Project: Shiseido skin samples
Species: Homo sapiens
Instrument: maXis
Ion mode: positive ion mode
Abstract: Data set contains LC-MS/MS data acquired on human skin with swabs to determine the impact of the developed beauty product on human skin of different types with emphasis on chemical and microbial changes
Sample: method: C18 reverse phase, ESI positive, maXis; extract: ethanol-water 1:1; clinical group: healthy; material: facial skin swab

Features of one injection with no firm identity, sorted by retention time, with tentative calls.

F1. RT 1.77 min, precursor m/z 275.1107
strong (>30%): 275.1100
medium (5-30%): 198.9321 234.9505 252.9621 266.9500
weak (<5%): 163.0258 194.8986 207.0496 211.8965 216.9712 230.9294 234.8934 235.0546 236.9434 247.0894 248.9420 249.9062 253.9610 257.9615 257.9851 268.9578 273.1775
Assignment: Best ion formula, uncertain: C16H19O2S+. The call may need more than this one scan.

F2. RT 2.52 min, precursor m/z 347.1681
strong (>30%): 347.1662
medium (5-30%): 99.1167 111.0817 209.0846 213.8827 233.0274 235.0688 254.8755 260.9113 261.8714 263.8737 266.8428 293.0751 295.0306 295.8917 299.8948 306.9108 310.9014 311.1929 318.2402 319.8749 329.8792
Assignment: Precursor loses HCl to 311.1929. No confident formula. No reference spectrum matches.

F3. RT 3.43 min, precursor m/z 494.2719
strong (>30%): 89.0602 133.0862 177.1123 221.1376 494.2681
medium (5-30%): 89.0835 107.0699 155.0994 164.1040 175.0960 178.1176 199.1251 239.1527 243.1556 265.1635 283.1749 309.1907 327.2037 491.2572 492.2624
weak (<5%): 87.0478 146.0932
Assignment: No confident formula. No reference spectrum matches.

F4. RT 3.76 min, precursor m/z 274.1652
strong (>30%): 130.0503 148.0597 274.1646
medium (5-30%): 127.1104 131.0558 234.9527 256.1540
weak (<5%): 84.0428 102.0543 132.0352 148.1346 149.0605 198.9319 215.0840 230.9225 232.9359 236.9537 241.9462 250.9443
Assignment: [M+H]+ of C13H23NO5, probably Glu-C8:0, CCCCCCCC(=O)NC(CCC(=O)O)C(=O)O. Confidence 0.75.
Candidates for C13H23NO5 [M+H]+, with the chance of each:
Glu-C8:0, CCCCCCCC(=O)NC(CCC(=O)O)C(=O)O, p=0.75
not listed, p=0.25
Fragment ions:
102.0543 C4H8NO2+ loss of C9H16O3
127.1104 C8H15O+ (*C(=O)CCCCCCC)
130.0503 C5H8NO3+ loss of C8H16O2
148.0597 C5H10NO4+ (*NC(CCC(=O)O)C(=O)O)
256.1540 C13H22NO4+ loss of H2O
274.1646 C13H24NO5+ precursor

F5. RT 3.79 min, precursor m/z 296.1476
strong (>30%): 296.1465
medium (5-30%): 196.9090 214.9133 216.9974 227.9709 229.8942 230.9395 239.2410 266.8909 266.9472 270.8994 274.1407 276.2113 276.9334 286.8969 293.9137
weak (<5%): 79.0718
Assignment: Ion formula C13H23NNaO5+; adduct and structure open. This ion alone may not settle the call. Much of the strong signal is not assigned to this ion.

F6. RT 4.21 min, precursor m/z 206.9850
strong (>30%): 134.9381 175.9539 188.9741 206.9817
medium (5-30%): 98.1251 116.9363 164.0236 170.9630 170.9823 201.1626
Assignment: Reads as inorganic or metal-containing ion. This scan alone may not settle the call. Confidence 0.68.

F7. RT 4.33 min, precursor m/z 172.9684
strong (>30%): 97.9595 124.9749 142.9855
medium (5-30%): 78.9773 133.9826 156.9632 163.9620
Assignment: Reads as inorganic or metal-containing ion. This scan alone may not settle the call. Confidence 0.78.

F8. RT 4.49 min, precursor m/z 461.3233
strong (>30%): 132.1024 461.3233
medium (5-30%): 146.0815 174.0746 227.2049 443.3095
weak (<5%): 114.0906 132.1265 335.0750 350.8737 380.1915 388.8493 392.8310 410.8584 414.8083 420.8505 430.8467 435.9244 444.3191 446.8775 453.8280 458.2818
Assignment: Precursor loses H2O to 443.3095. Tentative formulas, best first: C23H45N2O7+ (score 0.52, explains 44%). If right, neutral C23H44N2O7, [M+H]+. Under C23H45N2O7+: fragments: 443.3095 C23H43N2O6+, 174.0746 C7H12NO4+, 146.0815 C6H12NO3+, 132.1024 C6H14NO2+, 114.0906 C6H12NO+. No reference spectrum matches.
